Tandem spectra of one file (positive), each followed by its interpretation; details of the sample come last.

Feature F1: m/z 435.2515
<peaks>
338.278 = 2226
337.274 = 9999 "C21H37O3+ (H3PO4 lost)"
263.237 = 1954 "C18H31O+"
245.226 = 577 "C18H29+"
173.022 = 1142 "C3H10O6P+"
155.011 = 2719 "C3H8O5P+"
149.131 = 425
147.118 = 416 "C11H15+"
133.103 = 664
121.100 = 623
119.086 = 449 "C9H11+"
109.103 = 878
107.086 = 554 "C8H11+"
98.984 = 1833 "H4O4P+"
95.087 = 1003 "C7H11+"
</peaks>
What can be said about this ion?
A weak lead: LPA 18:2, C21H39O7P, [M+H]+. Retention 428 s.

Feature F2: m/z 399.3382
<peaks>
384.318 = 627
383.314 = 2428
382.311 = 9999 "C26H40NO+ (NH3 lost)"
371.313 = 919
370.311 = 4968 "C25H40NO+ (CH3N lost)"
200.105 = 572
199.099 = 413
186.090 = 903
174.093 = 451 "C11H12NO+"
172.076 = 534 "C11H10NO+"
161.081 = 423
160.076 = 3249 "C10H10NO+"
146.061 = 817 "C9H8NO+"
</peaks>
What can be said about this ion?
C26H43N2O+; most likely C26H42N2O as [M+H]+. No structure assigned. Retention 437 s.

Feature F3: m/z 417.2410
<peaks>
264.237 = 578
263.236 = 2492
245.223 = 509
184.074 = 493
175.150 = 760 "C13H19+"
163.147 = 1050
161.133 = 416 "C12H17+"
155.012 = 9999 "C3H8O5P+"
151.148 = 606 "C11H19+"
149.134 = 537 "C11H17+"
147.120 = 554
137.133 = 449 "C10H17+"
135.116 = 610
133.100 = 748
123.118 = 925 "C9H15+"
121.102 = 400 "C9H13+"
119.085 = 440 "C9H11+"
109.101 = 1637 "C8H13+"
105.072 = 400
98.986 = 3855
95.086 = 1625 "C7H11+"
93.070 = 545 "C7H9+"
81.071 = 1277
</peaks>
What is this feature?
Best ion formula, uncertain: C21H38O6P+. Retention 431 s.
Ranked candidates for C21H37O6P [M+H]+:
  0.43 CPA(18:2(9Z,12Z)/0:0), CCCCCC=CCC=CCCCCCCCC(=O)OCC1COP(=O)(O)O1
  0.57 none of these

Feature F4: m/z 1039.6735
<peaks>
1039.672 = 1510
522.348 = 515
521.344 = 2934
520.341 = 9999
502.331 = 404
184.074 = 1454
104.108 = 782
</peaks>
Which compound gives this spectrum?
Best ion formula, uncertain: C52H101N2O14P2+. Some main peaks are unassigned, so the spectrum may be mixed. Retention 411 s.

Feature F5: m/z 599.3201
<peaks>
449.201 = 463
341.302 = 556
340.291 = 1913
339.291 = 9999 "C21H39O3+"
337.275 = 1280 "C21H37O3+"
314.278 = 458
313.272 = 937
283.015 = 714
184.075 = 616
109.101 = 469 "C8H13+"
104.108 = 872
</peaks>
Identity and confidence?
C27H52O12P+; most likely C27H51O12P as [M+H]+. No structure assigned. A better scan would help confirm this. Retention 413 s.

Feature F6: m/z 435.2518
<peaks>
338.278 = 2602
337.274 = 9999 "C21H37O3+ (H3PO4 lost)"
263.237 = 1223 "C18H31O+"
245.228 = 426 "C18H29+"
173.022 = 825 "C3H10O6P+"
155.012 = 1094 "C3H8O5P+"
140.069 = 480
135.118 = 437 "C10H15+"
123.118 = 498 "C9H15+"
109.102 = 723 "C8H13+"
98.985 = 1106 "H4O4P+"
95.086 = 695 "C7H11+"
81.071 = 455 "C6H9+"
</peaks>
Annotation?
A weak lead: LPA 18:2, C21H39O7P, [M+H]+. Retention 425 s.

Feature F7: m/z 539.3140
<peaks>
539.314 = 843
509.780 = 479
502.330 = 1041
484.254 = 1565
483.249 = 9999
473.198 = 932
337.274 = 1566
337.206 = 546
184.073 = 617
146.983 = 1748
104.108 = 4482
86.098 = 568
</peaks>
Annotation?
Small ions: 104.108 C5H14NO+, 86.098 C5H12N+. Formula: undetermined. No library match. Retention 412 s.

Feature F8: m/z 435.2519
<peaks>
338.277 = 2264
337.274 = 9999 "C21H37O3+ (H3PO4 lost)"
264.241 = 563
263.237 = 2262 "C18H31O+"
245.227 = 1158 "C18H29+"
173.021 = 1577 "C3H10O6P+"
163.149 = 407 "C12H19+"
161.132 = 542 "C12H17+"
155.011 = 5068 "C3H8O5P+"
147.117 = 476 "C11H15+"
137.133 = 564 "C10H17+"
135.117 = 483 "C10H15+"
133.102 = 839 "C10H13+"
123.117 = 619 "C9H15+"
121.102 = 538 "C9H13+"
119.087 = 476
109.102 = 1048 "C8H13+"
107.086 = 486 "C8H11+"
98.985 = 3269 "H4O4P+"
95.087 = 1294 "C7H11+"
93.071 = 432
81.071 = 860 "C6H9+"
</peaks>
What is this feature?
A weak lead: LPA 18:2, C21H39O7P, [M+H]+. Retention 429 s.

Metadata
Source given for the study: food metagenome
Instrument: maXis
Study design: A broad survey of food and beverage samples (plant, animal, fungal, complex foods and drinks) profiled by untargeted LC-MS/MS after a standard ethanol extraction. The design is a reference catalogue of many food types rather than a controlled intervention.
Extract: ethanol-water (19:1)
Setting: solid material, frozen
Method: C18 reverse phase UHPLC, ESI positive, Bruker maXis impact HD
Material: Walnuts
Food category: food_source_plant
Project: GFOP - Food - Beverage - Data set 1
Repository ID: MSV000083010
